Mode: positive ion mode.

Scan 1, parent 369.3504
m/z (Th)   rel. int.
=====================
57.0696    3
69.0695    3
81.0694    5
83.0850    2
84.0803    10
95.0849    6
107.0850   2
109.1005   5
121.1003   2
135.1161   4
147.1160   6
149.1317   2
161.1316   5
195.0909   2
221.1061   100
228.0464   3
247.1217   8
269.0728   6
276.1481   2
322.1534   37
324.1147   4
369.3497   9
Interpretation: Ion formula C27H45+; adduct and structure open. This scan alone may not settle the call. Much of the strong signal is not assigned to this ion. Retention 672 s.

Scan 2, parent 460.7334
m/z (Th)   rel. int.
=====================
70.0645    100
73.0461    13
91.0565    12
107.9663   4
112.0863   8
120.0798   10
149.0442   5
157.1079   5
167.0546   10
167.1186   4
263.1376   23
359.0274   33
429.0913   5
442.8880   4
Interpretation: Small ions: 120.0798 C8H10N+, 112.0863 C5H10N3+, 70.0645 C4H8N+. Retention 673 s.

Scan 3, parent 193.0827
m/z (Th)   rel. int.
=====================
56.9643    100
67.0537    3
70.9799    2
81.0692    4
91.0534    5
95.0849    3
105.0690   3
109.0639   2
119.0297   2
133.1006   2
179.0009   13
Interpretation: Ion formula probably C9H14NaO3+. Much of the strong signal is not assigned to this ion. Retention 674 s.

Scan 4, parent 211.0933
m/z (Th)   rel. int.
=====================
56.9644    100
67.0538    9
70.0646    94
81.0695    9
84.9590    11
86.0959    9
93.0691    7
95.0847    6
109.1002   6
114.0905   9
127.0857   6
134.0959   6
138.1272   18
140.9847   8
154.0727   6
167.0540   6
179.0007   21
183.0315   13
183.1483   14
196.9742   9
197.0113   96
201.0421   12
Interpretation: Small ions: 134.0959 C9H12N+, 109.1002 C8H13+, 95.0847 C7H11+, 81.0695 C6H9+, 70.0646 C4H8N+, 67.0538 C5H7+. Retention 676 s.

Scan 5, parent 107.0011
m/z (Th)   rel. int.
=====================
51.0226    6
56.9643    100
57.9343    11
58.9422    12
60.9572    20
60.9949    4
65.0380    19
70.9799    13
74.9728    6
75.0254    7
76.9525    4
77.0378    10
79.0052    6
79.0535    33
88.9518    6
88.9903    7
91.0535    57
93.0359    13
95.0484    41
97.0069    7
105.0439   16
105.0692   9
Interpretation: Mass differences fit 2 H2O to 70.9799. Retention 677 s.

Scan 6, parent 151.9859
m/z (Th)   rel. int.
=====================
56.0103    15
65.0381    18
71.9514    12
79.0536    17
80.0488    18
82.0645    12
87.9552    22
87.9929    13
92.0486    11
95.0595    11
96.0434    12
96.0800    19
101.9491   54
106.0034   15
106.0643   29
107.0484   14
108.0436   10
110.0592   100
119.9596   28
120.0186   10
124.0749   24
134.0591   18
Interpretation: Mass differences fit CH4O to 119.9596. Retention 680 s.

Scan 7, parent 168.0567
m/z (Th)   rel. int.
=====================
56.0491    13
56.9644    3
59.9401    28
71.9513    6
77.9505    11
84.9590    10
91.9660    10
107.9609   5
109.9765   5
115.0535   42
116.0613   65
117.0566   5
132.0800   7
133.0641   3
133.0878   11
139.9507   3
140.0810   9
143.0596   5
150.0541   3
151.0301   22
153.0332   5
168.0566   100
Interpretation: Ion formula probably C9H11ClN+. Retention 684 s.
Fragment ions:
  m/z 168.0566 precursor
  m/z 151.0301 C9H8Cl+ (loss of NH3)
  m/z 132.0800 C9H10N+ (loss of HCl)
  m/z 116.0613 C9H8+•
  m/z 56.0491 C3H6N+

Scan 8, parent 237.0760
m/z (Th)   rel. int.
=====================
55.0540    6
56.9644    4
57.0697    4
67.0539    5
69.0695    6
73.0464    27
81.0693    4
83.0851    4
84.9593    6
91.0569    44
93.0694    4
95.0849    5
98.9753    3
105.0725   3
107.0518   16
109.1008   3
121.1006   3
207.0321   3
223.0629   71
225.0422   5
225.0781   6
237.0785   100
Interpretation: Likely siloxane background ion. Retention 685 s.

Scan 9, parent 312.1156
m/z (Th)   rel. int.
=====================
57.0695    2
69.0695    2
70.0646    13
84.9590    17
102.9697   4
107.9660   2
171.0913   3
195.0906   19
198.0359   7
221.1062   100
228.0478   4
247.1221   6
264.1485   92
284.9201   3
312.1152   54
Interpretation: [M+H]+ of C17H17N3OS; a weak lead is 6-piperazin-1-ylbenzo[b][1,4]benzothiazepine 11-oxide, O=S1c2ccccc2N=C(N2CCNCC2)c2ccccc21 or something close to it. Class: Benzothiazepines. Retention 686 s.
Fragment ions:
  m/z 312.1152 precursor
  m/z 264.1485 C17H18N3+ (loss of OS)
  m/z 247.1221 C17H15N2+ (loss of H3NOS)
  m/z 221.1062 C15H13N2+ (loss of C2H5NOS)
  m/z 198.0359 C12H8NS+
  m/z 195.0906 C13H11N2+
  m/z 70.0646 C4H8N+
Possible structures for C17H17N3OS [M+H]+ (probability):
  6-piperazin-1-ylbenzo[b][1,4]benzothiazepine 11-oxide, O=S1c2ccccc2N=C(N2CCNCC2)c2ccccc21 45%
  other 55%

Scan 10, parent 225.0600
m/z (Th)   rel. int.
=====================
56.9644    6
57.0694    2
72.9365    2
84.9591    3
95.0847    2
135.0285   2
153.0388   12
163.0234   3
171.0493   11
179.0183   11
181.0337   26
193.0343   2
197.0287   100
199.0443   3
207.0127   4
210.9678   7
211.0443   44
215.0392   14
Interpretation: Mass differences fit C2H4 to 197.0287, C2H6O to 179.0183. Formula candidates: C8H17O3S2+, score 0.16. Retention 687 s.

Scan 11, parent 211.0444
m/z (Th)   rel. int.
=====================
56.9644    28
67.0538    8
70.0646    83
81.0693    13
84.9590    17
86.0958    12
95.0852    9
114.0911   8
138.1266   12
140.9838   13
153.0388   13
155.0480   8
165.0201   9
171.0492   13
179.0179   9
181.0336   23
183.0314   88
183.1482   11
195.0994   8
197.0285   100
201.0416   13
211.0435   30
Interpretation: Mass differences fit CH2O to 181.0336. Retention 687 s.

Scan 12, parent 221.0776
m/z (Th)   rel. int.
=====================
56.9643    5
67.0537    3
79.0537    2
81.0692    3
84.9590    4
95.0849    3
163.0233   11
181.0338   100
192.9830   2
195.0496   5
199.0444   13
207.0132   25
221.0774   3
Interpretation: Ion formula probably C10H14NaO4+. This spectrum alone may not be enough to confirm it. Much of the strong signal is not assigned to this ion. Retention 688 s.

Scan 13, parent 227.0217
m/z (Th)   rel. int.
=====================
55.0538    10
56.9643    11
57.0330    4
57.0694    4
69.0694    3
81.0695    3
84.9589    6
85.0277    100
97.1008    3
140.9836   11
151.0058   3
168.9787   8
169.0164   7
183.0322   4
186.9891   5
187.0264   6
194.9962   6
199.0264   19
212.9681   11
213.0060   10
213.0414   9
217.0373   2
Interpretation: Likely metal adduct ion. Retention 688 s.

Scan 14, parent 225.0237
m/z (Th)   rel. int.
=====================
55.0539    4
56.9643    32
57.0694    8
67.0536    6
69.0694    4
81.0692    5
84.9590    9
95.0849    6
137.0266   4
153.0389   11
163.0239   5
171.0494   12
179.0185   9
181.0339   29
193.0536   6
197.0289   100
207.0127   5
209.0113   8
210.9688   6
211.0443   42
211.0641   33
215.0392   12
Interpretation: Mass differences fit CO to 197.0289, CO2 to 181.0339. Retention 689 s.

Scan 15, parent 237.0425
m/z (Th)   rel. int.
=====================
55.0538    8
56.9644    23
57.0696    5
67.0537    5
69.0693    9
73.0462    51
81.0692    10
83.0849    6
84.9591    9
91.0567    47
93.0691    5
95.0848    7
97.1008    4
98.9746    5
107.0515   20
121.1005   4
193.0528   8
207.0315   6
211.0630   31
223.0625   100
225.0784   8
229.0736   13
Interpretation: Small ions: 95.0848 C7H11+, 83.0849 C6H11+, 81.0692 C6H9+, 69.0693 C5H9+, 67.0537 C5H7+, 55.0538 C4H7+. Retention 690 s.

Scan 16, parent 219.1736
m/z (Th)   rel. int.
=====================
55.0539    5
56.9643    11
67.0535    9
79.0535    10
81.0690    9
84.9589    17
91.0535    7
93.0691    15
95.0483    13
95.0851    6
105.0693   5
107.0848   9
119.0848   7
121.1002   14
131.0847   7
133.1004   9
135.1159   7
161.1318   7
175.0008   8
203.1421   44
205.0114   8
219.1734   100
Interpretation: Small ions: 161.1318 C12H17+, 135.1159 C10H15+, 133.1004 C10H13+, 131.0847 C10H11+, 121.1002 C9H13+, 119.0848 C9H11+, 107.0848 C8H11+, 105.0693 C8H9+, 95.0851 C7H11+, 95.0483 C6H7O+, 93.0691 C7H9+, 91.0535 C7H7+, 81.0690 C6H9+, 79.0535 C6H7+, 67.0535 C5H7+, 55.0539 C4H7+. Retention 693 s.

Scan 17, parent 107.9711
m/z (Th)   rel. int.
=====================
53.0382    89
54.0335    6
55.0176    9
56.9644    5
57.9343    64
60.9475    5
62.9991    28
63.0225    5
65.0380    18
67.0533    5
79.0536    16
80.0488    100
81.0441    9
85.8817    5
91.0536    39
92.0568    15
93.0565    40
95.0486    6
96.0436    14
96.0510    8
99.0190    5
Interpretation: No annotation. Retention 693 s.

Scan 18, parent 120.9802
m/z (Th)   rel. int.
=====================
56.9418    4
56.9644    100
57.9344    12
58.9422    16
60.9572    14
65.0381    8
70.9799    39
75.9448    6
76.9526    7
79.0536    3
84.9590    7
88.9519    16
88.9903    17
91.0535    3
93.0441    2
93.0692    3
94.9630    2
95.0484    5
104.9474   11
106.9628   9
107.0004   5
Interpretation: Likely inorganic or metal-containing ion. Retention 697 s.

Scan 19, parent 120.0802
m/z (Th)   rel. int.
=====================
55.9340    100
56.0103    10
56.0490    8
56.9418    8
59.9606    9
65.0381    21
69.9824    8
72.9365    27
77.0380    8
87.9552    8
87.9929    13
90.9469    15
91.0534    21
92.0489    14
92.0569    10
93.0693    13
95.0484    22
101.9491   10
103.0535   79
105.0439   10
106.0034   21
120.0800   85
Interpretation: Ion formula C8H10N+; adduct and structure open. Retention 701 s.

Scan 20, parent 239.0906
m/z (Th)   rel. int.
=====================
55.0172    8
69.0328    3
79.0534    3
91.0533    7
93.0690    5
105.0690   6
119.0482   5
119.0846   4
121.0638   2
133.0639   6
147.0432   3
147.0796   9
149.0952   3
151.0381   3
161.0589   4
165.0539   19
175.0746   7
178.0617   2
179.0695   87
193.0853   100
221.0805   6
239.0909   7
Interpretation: Likely formula C12H14O5 ([M+H]+, ion C12H15O5+). Retention 701 s.
Fragment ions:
  m/z 239.0909 precursor
  m/z 193.0853 C11H13O3+ (loss of CH2O2)
  m/z 179.0695 C10H11O3+ (loss of C2H4O2)
  m/z 175.0746 C11H11O2+ (loss of CH2O2 + H2O)
  m/z 165.0539 C9H9O3+ (loss of C3H6O2)
  m/z 161.0589 C10H9O2+ (loss of C2H6O3)
  m/z 147.0796 C10H11O+ (loss of C2H4O4)
  m/z 133.0639 C9H9O+
  m/z 119.0846 C9H11+
  m/z 119.0482 C8H7O+
  m/z 105.0690 C8H9+
  m/z 93.0690 C7H9+
  m/z 91.0533 C7H7+
  m/z 55.0172 C3H3O+
Possible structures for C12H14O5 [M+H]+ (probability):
  3-carboxy-4-methyl-5-propylene-2-furanpropanoic acid, CC=Cc1oc(CCC(=O)O)c(C(=O)O)c1C 40%
  3,4-dimethyl-5-carboxyethyl-2-furanacrylic acid, Cc1c(C=CC(=O)O)oc(CCC(=O)O)c1C 5%
  other 55%

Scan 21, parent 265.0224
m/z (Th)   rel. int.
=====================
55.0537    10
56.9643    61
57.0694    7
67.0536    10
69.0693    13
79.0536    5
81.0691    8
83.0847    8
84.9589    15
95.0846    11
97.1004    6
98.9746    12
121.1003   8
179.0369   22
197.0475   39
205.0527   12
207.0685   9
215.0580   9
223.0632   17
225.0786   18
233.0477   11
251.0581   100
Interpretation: Mass differences fit C6H12O6 to 84.9589. Small ions: 57.0694 C4H9+, 55.0537 C4H7+. Retention 702 s.

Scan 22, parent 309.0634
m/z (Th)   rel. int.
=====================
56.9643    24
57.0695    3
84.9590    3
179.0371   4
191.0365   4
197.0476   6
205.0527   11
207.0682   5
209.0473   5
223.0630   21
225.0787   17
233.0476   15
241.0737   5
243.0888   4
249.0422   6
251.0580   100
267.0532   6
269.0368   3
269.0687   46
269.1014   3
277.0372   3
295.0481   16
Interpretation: Likely metal adduct ion. Retention 703 s.

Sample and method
Organism: Homo sapiens
Acquired on: Orbitrap Fusion Lumos
Run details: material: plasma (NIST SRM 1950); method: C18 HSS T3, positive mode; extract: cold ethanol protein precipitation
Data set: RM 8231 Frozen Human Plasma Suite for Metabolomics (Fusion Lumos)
